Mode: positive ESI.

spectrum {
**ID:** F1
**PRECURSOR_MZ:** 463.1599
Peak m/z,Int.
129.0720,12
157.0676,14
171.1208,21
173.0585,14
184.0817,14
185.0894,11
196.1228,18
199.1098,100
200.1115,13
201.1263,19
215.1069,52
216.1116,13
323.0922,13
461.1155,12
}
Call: Ion formula C23H27O10+; adduct and structure open. This scan alone may not settle the call. It comes off at 4.0 min.

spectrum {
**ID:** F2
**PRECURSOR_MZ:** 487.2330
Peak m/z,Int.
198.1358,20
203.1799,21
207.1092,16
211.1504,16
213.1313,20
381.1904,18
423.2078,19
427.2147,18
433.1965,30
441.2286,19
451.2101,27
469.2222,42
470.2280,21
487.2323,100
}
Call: Ion formula probably C27H35O8+. This scan alone may not settle the call. It comes off at 3.8 min.

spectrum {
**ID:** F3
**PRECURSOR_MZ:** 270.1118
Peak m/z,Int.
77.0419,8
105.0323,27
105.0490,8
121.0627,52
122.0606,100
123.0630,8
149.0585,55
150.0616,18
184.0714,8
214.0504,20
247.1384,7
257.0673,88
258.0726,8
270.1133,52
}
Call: Ion formula probably C16H16NO3+. This scan alone may not settle the call. It comes off at 4.4 min.

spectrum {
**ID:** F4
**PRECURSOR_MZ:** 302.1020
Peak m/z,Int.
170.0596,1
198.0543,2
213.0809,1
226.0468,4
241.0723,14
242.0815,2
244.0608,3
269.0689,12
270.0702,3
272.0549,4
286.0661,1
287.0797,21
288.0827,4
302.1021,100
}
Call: C16H16NO5+; most likely C16H15NO5 as [M+H]+. No structure assigned. It comes off at 4.4 min.

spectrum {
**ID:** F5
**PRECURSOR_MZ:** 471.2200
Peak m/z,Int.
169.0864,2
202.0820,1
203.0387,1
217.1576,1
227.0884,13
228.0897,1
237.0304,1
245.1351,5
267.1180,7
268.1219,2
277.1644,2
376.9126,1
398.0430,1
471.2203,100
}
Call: Ion formula probably C21H36NaO10+. (p = 0.68). It comes off at 4.2 min.
Candidates for C21H36O10 [M+Na]+, with the chance of each: CC(O)COC(=O)CCCCC(=O)OCC(C)OC(=O)CCCCC(=O)OCC(C)O (in silico) (0.08) | CC(COC(=O)CCCCC(=O)OCCCO)OC(=O)CCCCC(=O)OCCCO (in silico) (0.04) | not listed (0.88)
Fragment ions: 169.0864 C9H13O3+ | 203.0387 C4H11O9+ | 217.1576 C15H21O+ | 227.0884 C9H16NaO5+ | 245.1351 C10H22NaO5+ | 277.1644 C13H25O6+ | 471.2203 precursor

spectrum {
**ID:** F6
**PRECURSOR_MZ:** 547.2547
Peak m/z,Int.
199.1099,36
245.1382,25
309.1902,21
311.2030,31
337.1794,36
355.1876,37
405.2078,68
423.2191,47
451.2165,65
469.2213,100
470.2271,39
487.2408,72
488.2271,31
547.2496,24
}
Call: Ion formula probably C29H39O10+. This scan alone may not settle the call. It comes off at 3.8 min.

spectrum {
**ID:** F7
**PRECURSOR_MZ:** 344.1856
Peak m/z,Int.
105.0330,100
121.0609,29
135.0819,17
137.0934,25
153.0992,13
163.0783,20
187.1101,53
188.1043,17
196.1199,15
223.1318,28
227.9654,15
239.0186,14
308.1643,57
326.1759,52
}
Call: Ion formula C20H26NO4+; adduct and structure open. It comes off at 3.7 min.

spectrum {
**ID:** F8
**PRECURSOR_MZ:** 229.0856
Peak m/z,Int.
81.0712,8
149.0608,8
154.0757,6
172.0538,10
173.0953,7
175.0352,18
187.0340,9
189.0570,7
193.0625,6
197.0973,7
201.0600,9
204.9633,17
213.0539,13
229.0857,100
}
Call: Ion formula probably C14H13O3+. It comes off at 3.7 min.

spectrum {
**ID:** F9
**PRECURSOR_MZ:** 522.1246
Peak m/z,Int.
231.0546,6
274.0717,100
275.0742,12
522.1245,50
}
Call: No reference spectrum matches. Candidate ion formulas, none certain: C15H30N3O13P2+ (94% of fragment height). It comes off at 3.7 min.

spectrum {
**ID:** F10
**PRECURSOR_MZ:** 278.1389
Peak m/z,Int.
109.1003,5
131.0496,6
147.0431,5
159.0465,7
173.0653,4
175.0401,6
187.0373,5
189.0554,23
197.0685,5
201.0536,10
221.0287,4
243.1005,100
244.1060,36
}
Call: Ion formula probably C15H20NO4+. This scan alone may not settle the call. (p = 0.80). It comes off at 3.9 min.
Fragment ions: 109.1003 C8H13+ | 131.0496 C9H7O+ | 147.0431 C9H7O2+ | 201.0536 C12H9O3+ (C3H11NO lost) | 243.1005 C15H15O3+ (H2O + NH3 lost)

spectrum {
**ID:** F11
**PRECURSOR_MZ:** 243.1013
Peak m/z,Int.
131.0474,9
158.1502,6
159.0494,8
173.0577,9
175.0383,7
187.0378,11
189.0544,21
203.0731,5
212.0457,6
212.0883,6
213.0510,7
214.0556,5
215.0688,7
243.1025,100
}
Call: Ion formula C15H15O3+; adduct and structure open. It comes off at 3.9 min.

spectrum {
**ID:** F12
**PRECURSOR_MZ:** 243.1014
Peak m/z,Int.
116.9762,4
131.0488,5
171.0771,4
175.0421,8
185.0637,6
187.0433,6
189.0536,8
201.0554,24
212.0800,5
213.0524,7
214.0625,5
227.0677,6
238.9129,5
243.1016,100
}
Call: Ion formula C15H15O3+; adduct and structure open. It comes off at 3.9 min.

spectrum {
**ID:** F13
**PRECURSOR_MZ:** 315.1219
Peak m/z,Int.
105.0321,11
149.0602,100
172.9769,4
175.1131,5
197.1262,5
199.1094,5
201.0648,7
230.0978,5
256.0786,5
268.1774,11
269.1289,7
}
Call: Ion formula probably C18H19O5+. This scan alone may not settle the call. (p = 0.82). It comes off at 3.8 min.
Fragment ions: 149.0602 C9H9O2+

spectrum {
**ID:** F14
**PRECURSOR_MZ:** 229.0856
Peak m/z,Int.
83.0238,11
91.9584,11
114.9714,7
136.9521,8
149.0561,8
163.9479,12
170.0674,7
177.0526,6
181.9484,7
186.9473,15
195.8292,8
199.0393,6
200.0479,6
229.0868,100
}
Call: Ion formula C14H13O3+; adduct and structure open. This scan alone may not settle the call. It comes off at 4.0 min.

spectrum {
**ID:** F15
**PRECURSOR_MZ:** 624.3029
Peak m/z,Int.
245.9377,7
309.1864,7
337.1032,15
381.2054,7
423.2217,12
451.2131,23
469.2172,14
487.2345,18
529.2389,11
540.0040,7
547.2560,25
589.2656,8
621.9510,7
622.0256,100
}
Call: Ion formula probably C31H46NO12+. This scan alone may not settle the call. It comes off at 3.8 min.

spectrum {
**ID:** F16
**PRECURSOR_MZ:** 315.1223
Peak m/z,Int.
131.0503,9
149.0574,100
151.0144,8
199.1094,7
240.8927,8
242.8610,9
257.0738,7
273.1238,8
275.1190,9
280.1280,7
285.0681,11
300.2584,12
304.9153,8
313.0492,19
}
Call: Ion formula probably C18H19O5+. This scan alone may not settle the call. Some main peaks are unassigned, so the spectrum may be mixed. It comes off at 4.3 min.

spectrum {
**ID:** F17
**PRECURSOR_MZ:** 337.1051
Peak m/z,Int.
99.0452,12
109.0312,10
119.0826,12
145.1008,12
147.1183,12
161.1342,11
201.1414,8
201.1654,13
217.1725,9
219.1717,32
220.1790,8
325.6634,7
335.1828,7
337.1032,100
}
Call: Ion formula probably C18H18NaO5+. Another ion of the same compound would help confirm this. It comes off at 4.3 min.

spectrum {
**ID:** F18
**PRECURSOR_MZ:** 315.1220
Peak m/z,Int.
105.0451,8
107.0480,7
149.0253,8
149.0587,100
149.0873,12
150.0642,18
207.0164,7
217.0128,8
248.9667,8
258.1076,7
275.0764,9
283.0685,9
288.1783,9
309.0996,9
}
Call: [M+H]+ of C18H18O5, probably Diethylene glycol dibenzoate, O=C(OCCOCCOC(=O)c1ccccc1)c1ccccc1. This scan alone may not settle the call. (p = 0.76). It comes off at 4.0 min.
Candidates for C18H18O5 [M+H]+, with the chance of each: Diethylene glycol dibenzoate, O=C(OCCOCCOC(=O)c1ccccc1)c1ccccc1 (0.76) | not listed (0.24)
Fragment ions: 107.0480 C7H7O+ | 149.0587 C9H9O2+

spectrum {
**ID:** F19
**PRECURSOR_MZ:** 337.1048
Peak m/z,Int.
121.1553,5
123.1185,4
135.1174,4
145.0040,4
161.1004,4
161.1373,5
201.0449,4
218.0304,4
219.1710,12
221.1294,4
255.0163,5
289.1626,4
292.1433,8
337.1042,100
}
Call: Ion formula C18H18NaO5+; adduct and structure open. Another ion of the same compound would help confirm this. It comes off at 4.2 min.

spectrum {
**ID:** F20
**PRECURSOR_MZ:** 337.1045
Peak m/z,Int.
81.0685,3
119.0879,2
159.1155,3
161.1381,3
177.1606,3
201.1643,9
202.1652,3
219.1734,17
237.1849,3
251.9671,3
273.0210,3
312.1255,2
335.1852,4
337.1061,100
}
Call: Ion formula C18H18NaO5+; adduct and structure open. Another ion of the same compound would help confirm this. It comes off at 4.3 min.

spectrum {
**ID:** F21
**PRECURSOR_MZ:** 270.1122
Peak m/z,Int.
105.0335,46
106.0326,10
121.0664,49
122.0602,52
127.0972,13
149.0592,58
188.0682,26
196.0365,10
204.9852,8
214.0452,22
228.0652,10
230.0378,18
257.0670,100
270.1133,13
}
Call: Ion formula probably C16H16NO3+. This scan alone may not settle the call. Some main peaks are unassigned, so the spectrum may be mixed. It comes off at 4.3 min.

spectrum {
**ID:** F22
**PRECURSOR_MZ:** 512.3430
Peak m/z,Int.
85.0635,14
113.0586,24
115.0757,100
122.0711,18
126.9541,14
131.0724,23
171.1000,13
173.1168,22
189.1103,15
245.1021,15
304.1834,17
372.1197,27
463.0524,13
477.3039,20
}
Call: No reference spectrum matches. No formula scored well. By mass alone: 173.1168 C9H17O3+, 122.0711 C6H8N3+. It comes off at 4.0 min.

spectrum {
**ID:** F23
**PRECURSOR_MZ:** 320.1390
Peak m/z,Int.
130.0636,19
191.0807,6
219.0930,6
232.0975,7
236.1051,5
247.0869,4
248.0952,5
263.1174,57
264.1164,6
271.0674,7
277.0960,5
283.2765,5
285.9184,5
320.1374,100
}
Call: C19H18N3O2+; most likely C19H17N3O2 as [M+H]+. No structure assigned. (p = 0.83). It comes off at 4.1 min.
Fragment ions: 191.0807 C10H11N2O2+ | 247.0869 C16H11N2O+ (C3H7NO lost) | 263.1174 C17H15N2O+ (C2H3NO lost) | 277.0960 C17H13N2O2+ (C2H5N lost) | 320.1374 precursor

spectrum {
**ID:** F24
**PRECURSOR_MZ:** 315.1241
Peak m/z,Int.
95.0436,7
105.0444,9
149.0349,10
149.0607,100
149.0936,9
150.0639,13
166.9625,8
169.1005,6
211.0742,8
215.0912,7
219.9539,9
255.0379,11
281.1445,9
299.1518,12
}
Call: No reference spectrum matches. No formula scored well. By mass alone: 169.1005 C13H13+, 105.0444 C6H5N2+. It comes off at 3.9 min.

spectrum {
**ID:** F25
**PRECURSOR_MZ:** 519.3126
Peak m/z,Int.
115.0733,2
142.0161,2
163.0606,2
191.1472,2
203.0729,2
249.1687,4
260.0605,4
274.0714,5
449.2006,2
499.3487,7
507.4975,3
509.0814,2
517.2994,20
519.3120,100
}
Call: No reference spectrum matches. No formula scored well. It comes off at 3.9 min.

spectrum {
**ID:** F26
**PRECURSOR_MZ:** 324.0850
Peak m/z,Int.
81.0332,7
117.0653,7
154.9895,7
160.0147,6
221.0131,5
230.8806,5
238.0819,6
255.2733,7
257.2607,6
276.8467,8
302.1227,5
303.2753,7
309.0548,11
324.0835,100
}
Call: Ion formula C16H15NNaO5+; adduct and structure open. Another ion of the same compound would help confirm this. It comes off at 4.4 min.

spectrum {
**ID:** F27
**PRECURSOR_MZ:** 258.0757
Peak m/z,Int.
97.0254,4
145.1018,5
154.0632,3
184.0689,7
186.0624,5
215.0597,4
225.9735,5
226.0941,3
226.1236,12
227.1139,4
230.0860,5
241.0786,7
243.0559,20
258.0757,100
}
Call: Ion formula probably C14H12NO4+. This scan alone may not settle the call. It comes off at 3.7 min.

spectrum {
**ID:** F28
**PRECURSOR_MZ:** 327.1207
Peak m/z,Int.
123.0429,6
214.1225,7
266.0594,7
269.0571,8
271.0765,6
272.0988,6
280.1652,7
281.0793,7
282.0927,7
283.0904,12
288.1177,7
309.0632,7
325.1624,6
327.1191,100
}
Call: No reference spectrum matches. No formula scored well. Precursor loses C2H6O to 281.0793. It comes off at 4.3 min.

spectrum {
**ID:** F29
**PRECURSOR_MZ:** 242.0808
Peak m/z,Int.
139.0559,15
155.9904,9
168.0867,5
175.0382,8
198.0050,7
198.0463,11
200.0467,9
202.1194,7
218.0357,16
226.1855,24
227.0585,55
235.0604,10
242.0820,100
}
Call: Ion formula probably C14H12NO3+. It comes off at 4.3 min.

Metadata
Organism: Citrus sinensis
Mass spectrometer: maXis 4G
Preparation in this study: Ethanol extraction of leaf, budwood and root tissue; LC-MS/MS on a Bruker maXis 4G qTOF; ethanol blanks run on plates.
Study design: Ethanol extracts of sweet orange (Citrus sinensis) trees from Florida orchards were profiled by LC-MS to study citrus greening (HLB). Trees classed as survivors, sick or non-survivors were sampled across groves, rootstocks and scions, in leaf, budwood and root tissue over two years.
Disease rating: 1
Material: Roots
Genotype: rootstock 897 (Cleo x Flying Dragon Trifoliate)
Strain: Ruby Red scion
Extract: ethanol
Setting: orchard grove
Title: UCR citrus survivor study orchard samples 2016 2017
